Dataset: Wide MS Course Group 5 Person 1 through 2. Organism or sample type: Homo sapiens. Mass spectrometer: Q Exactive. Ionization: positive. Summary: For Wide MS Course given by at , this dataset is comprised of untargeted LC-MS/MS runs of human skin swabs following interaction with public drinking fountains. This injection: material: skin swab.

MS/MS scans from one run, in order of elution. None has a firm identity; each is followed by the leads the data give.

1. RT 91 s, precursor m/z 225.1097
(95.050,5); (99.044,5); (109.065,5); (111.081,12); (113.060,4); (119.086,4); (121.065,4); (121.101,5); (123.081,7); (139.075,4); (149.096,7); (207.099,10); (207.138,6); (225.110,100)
Tentative composition C10H18NaO4+. This scan alone may not settle the call.
Assigned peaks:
95.050 = C6H7O+
99.044 = C5H7O2+
109.065 = C7H9O+
111.081 = C7H11O+
113.060 = C6H9O2+
119.086 = C9H11+
121.065 = C8H9O+
121.101 = C9H13+
139.075 = C8H11O2+ (loss of C2H7NaO2)
149.096 = C10H13O+ (loss of H5NaO3)
207.099 = C10H16NaO3+ (loss of H2O)
225.110 = C10H18NaO4+ precursor

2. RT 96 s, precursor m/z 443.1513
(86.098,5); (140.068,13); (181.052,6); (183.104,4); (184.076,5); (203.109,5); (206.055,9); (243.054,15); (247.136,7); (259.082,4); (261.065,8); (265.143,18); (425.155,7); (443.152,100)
Unknown.

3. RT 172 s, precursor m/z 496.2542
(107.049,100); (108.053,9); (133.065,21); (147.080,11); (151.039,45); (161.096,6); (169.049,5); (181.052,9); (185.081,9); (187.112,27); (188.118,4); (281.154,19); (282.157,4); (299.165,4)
Tentatively OCC1OC(OC(CCc2ccc(O)cc2)CC(O)CCc2ccc(O)cc2)C(O)C(O)C1O or a related isomer (C25H34O9, [M+NH4]+).
Candidates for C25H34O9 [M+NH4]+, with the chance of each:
OCC1OC(OC(CCc2ccc(O)cc2)CC(O)CCc2ccc(O)cc2)C(O)C(O)C1O, p=0.51
OCC1OC(OC(CCc2ccc(O)cc2)C(O)CCCc2ccc(O)cc2)C(O)C(O)C1O, p=0.06
none of these, p=0.43
Assigned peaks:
107.049 = C7H7O+
133.065 = C9H9O+
147.080 = C10H11O+
151.039 = C8H7O3+
161.096 = C11H13O+
169.049 = C8H9O4+
185.081 = C9H13O4+
187.112 = C13H15O+
